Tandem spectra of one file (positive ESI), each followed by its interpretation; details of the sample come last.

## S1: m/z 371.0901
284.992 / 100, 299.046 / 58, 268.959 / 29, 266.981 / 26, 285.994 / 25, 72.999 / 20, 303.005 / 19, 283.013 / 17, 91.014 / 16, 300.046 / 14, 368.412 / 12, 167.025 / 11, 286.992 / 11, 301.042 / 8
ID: Likely iron adduct ion: FeC14H23N2O6+. This scan alone may not settle the call. Confidence 0.71. Elutes at 253 s.

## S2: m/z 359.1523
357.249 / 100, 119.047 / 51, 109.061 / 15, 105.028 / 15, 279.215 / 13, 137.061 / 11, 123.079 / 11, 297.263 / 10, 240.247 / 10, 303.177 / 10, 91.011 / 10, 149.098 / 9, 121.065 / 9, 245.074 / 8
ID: Small ions: 121.065 C8H9O+. No confident formula. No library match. Elutes at 205 s.

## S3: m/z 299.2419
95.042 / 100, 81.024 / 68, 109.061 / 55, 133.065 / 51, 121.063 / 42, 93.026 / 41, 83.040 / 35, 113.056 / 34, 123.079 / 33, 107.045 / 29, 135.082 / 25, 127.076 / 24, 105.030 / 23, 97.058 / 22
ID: No confident formula. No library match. Elutes at 218 s.

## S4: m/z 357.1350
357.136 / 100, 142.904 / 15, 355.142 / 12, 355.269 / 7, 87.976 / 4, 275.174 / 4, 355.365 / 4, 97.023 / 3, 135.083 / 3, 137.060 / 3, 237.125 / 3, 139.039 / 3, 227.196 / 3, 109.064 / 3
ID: Small ions: 139.039 C7H7O3+, 137.060 C8H9O2+. No confident formula. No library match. Elutes at 287 s.

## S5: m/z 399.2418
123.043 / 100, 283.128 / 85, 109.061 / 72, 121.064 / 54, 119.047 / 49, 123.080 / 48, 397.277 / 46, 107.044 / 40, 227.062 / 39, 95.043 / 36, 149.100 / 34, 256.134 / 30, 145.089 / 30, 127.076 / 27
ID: Small ions: 123.080 C8H11O+. No confident formula. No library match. Elutes at 214 s.

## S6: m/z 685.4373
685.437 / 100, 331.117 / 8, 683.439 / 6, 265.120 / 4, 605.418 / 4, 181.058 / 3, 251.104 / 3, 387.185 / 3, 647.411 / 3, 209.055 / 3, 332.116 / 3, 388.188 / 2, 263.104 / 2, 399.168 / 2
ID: Ion formula C42H63NaO4P+; adduct and structure open. This ion alone may not settle the call. Elutes at 303 s.

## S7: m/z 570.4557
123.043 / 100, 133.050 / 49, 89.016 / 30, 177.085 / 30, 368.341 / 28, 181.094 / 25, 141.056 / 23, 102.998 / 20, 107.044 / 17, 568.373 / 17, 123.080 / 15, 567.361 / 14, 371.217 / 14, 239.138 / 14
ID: Small ions: 133.050 C5H9O4+, 123.080 C8H11O+. No confident formula. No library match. Elutes at 220 s.

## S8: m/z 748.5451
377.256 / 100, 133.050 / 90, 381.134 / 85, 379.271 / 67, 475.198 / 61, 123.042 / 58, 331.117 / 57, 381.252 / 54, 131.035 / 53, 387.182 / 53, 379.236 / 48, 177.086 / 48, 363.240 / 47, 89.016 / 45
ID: Small ions: 133.050 C5H9O4+. No confident formula. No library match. Elutes at 201 s.

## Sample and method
Species: Pseudo-nitzschia multistriata
MS platform: impact HD
Sample metadata: material: culture supernatant (exometabolome); extract: methanol; C18 solid phase extraction
Data set: Pseudo-nitzschia multistriata
